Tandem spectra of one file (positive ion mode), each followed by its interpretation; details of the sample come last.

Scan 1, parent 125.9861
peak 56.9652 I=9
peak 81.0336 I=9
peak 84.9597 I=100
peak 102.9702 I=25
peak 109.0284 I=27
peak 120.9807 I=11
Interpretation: Probably not a sample metabolite as such: calcium adduct ion, CaC3H4NO2+. It comes off at 2.5 min.

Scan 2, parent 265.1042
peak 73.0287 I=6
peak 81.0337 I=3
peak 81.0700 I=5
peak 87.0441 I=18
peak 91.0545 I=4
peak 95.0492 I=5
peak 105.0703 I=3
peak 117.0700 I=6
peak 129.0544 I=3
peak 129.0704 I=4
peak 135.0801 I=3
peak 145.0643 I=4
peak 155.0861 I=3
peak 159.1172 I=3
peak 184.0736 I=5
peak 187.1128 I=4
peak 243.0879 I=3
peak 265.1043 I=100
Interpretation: By mass alone: 155.0861 C12H11+, 129.0704 C10H9+, 105.0703 C8H9+, 95.0492 C6H7O+, 91.0545 C7H7+, 87.0441 C4H7O2+, 81.0700 C6H9+, 81.0337 C5H5O+, 73.0287 C3H5O2+. Commonly read as 91.0545 (benzyl or tropylium), though other structures fit. Ranked ion formulas (unconfirmed): C12H18NaO5+ (score 0.08, explains 80%). It comes off at 2.5 min.

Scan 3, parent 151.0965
peak 56.9652 I=5
peak 81.0701 I=5
peak 86.0602 I=2
peak 87.0041 I=11
peak 88.0044 I=12
peak 88.0232 I=3
peak 89.0597 I=100 (C4H9O2+ from *CCOCCO)
peak 93.0700 I=3
peak 95.0491 I=3
peak 97.0095 I=5
peak 100.0243 I=11
peak 104.0705 I=6
peak 105.0032 I=6
peak 105.0699 I=8
peak 107.0699 I=4 (C4H11O3+)
peak 113.9637 I=6
peak 118.0349 I=6
peak 123.0804 I=2
peak 128.0193 I=22
peak 132.0656 I=9
peak 146.0298 I=5
peak 151.0975 I=2 (C6H15O4+ precursor)
Interpretation: [M+H]+ of C6H14O4, probably Triethylene glycol, OCCOCCOCCO. It comes off at 2.5 min.
Candidates for C6H14O4 [M+H]+, with the chance of each: Triethylene glycol, OCCOCCOCCO, p=0.77; not listed, p=0.23

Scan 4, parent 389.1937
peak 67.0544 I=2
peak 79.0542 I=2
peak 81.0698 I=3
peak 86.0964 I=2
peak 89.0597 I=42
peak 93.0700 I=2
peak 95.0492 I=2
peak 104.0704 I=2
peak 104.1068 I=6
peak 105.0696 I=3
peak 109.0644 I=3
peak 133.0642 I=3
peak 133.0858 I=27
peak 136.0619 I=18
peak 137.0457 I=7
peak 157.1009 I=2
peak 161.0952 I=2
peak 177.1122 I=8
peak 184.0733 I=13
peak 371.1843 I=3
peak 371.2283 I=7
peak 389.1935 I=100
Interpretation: By mass alone: 157.1009 C12H13+, 137.0457 C5H5N4O+, 136.0619 C5H6N5+, 133.0858 C6H13O3+, 105.0696 C8H9+, 104.1068 C5H14NO+, 95.0492 C6H7O+, 93.0700 C7H9+, 89.0597 C4H9O2+, 86.0964 C5H12N+, 81.0698 C6H9+, 67.0544 C5H7+. Commonly read as 136.0619 (protonated adenine), 133.0858 (polyethylene glycol unit), 104.1068 (choline), though other structures fit. It comes off at 2.5 min.

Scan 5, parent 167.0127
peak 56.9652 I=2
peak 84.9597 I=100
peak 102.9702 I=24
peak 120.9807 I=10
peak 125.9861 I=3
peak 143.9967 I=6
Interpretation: Likely inorganic or metal-containing ion. It comes off at 2.6 min.

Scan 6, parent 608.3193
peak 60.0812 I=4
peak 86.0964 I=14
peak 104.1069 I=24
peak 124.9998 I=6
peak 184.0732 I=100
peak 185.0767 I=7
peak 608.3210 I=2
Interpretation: By mass alone: 104.1069 C5H14NO+, 86.0964 C5H12N+. Commonly read as 104.1069 (choline), though other structures fit. It comes off at 2.6 min.

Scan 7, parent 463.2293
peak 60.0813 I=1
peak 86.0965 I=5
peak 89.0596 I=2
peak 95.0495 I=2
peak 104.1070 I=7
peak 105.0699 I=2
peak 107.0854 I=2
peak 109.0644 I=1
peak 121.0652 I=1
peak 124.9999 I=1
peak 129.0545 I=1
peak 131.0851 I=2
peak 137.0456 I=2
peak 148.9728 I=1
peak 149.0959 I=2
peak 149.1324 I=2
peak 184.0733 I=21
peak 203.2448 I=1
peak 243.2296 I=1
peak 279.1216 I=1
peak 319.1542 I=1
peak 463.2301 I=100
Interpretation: By mass alone: 149.1324 C11H17+, 149.0959 C10H13O+, 137.0456 C5H5N4O+, 131.0851 C10H11+, 129.0545 C6H9O3+, 121.0652 C8H9O+, 107.0854 C8H11+, 105.0699 C8H9+, 104.1070 C5H14NO+, 95.0495 C6H7O+, 89.0596 C4H9O2+, 86.0965 C5H12N+, 60.0813 C3H10N+. Commonly read as 104.1070 (choline), though other structures fit. Ranked ion formulas (unconfirmed): C21H31N6O6+ (score 0.42, explains 93%). It comes off at 2.6 min.

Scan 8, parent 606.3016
peak 60.0812 I=4
peak 86.0965 I=13 (C5H12N+)
peak 104.1069 I=25 (C5H14NO+)
peak 124.9997 I=5 (C2H6O4P+)
peak 184.0732 I=100 (C5H15NO4P+)
peak 185.0767 I=5
peak 606.2993 I=2 (C28H49NO11P+ precursor)
Interpretation: Ion formula probably C28H49NO11P+. It comes off at 2.6 min.

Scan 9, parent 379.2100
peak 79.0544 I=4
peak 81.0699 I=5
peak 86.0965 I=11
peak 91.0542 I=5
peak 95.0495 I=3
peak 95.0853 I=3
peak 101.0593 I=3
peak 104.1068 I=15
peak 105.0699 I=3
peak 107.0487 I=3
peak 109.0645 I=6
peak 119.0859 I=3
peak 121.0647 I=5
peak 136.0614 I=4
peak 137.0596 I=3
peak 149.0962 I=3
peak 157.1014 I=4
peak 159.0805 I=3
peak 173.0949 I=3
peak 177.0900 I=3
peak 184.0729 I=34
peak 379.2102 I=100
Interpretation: By mass alone: 157.1014 C12H13+, 149.0962 C10H13O+, 121.0647 C8H9O+, 119.0859 C9H11+, 105.0699 C8H9+, 104.1068 C5H14NO+, 95.0853 C7H11+, 95.0495 C6H7O+, 91.0542 C7H7+, 86.0965 C5H12N+, 81.0699 C6H9+, 79.0544 C6H7+. Commonly read as 104.1068 (choline), 91.0542 (benzyl or tropylium), though other structures fit. It comes off at 2.6 min.

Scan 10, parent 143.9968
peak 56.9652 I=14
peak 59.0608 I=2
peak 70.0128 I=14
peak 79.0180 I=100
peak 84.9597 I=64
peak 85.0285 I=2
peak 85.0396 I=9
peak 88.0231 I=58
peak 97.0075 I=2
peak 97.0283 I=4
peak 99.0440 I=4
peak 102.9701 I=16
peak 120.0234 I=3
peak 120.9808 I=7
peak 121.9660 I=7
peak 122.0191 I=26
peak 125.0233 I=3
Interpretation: By mass alone: 79.0180 C5H3O+. It comes off at 2.6 min.

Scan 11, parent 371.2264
peak 67.0547 I=4 (C5H7+)
peak 73.0286 I=17 (C3H5O2+)
peak 81.0703 I=6 (C6H9+)
peak 86.0967 I=4
peak 87.0440 I=10 (C4H7O2+)
peak 89.0597 I=100 (C4H9O2+)
peak 93.0698 I=9 (C7H9+)
peak 95.0857 I=2
peak 104.1070 I=2
peak 111.0807 I=2
peak 133.0858 I=62 (C6H13O3+)
peak 157.1018 I=4
peak 173.0965 I=6 (C12H13O+)
peak 177.1122 I=13 (C8H17O4+)
peak 184.0741 I=5
peak 213.1282 I=5
peak 243.1377 I=4
peak 261.1495 I=6
peak 327.2002 I=8 (C14H31O8+)
peak 343.2284 I=4
peak 353.2124 I=8
peak 371.2237 I=12 (C16H35O9+ precursor)
Interpretation: Ion formula probably C16H35O9+. Another ion of the same compound would help confirm this. It comes off at 2.7 min.

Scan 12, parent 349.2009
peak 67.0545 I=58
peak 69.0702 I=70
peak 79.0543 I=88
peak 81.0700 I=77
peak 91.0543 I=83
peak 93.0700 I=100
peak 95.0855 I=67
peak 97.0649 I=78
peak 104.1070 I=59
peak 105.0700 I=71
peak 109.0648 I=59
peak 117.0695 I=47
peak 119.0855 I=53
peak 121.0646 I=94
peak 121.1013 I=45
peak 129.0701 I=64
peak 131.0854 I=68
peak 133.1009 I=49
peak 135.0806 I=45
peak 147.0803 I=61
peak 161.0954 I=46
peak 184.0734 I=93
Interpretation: By mass alone: 135.0806 C9H11O+, 133.1009 C10H13+, 131.0854 C10H11+, 129.0701 C10H9+, 121.1013 C9H13+, 121.0646 C8H9O+, 119.0855 C9H11+, 117.0695 C9H9+, 109.0648 C7H9O+, 105.0700 C8H9+, 104.1070 C5H14NO+, 97.0649 C6H9O+, 95.0855 C7H11+, 93.0700 C7H9+, 91.0543 C7H7+, 81.0700 C6H9+, 79.0543 C6H7+, 69.0702 C5H9+, 67.0545 C5H7+. Commonly read as 104.1070 (choline), 91.0543 (benzyl or tropylium), though other structures fit. It comes off at 2.7 min.

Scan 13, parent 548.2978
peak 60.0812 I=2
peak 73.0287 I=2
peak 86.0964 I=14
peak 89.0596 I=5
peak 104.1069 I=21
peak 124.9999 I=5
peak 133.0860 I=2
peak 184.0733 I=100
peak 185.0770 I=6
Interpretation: By mass alone: 104.1069 C5H14NO+, 89.0596 C4H9O2+, 86.0964 C5H12N+. Commonly read as 104.1069 (choline), though other structures fit. It comes off at 2.7 min.

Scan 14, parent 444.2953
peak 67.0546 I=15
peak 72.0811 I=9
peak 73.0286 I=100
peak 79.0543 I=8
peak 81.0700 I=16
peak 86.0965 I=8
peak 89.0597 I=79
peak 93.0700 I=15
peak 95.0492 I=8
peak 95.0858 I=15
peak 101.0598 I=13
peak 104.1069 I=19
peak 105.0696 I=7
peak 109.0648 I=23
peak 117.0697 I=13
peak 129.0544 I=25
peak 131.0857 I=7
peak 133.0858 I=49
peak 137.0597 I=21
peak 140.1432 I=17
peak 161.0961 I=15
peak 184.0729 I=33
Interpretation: Ranked ion formulas (unconfirmed): C23H42NO7+ (score 0.83, explains 100%). Under C23H42NO7+: fragments: 161.0961 C11H13O+, 137.0597 C8H9O2+, 133.0858 C6H13O3+, 131.0857 C10H11+, 129.0544 C6H9O3+, 117.0697 C9H9+, 109.0648 C7H9O+, 105.0696 C8H9+, 101.0598 C5H9O2+, 95.0858 C7H11+, 95.0492 C6H7O+, 93.0700 C7H9+, 89.0597 C4H9O2+, 81.0700 C6H9+, 79.0543 C6H7+, 73.0286 C3H5O2+, 67.0546 C5H7+. It comes off at 2.7 min.

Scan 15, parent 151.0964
peak 86.0600 I=7
peak 86.9928 I=3
peak 87.0040 I=15
peak 88.0041 I=10
peak 88.0232 I=7
peak 89.0597 I=100 (C4H9O2+)
peak 90.0629 I=3
peak 91.0542 I=4
peak 95.0855 I=5
peak 97.0093 I=6
peak 100.0244 I=13
peak 104.0705 I=7
peak 105.0033 I=7
peak 105.0696 I=9
peak 110.0713 I=4
peak 113.9635 I=4
peak 118.0351 I=5
peak 123.0804 I=8
peak 128.0191 I=22
peak 132.0653 I=9
peak 146.0297 I=6
peak 151.0970 I=4 (C6H15O4+ precursor)
Interpretation: Tentatively Triethylene glycol, OCCOCCOCCO (C6H14O4, [M+H]+). Class: Organooxygen compounds. It comes off at 2.7 min.
Candidates for C6H14O4 [M+H]+, with the chance of each: Triethylene glycol, OCCOCCOCCO, p=0.67; not listed, p=0.33

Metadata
Source given for the study: environmental samples
Mass spectrometer: Q Exactive
Preparation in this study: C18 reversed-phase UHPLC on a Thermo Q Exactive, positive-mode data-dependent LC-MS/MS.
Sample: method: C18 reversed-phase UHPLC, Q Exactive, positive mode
Data set: EMP 500 Metabolomics
Accession: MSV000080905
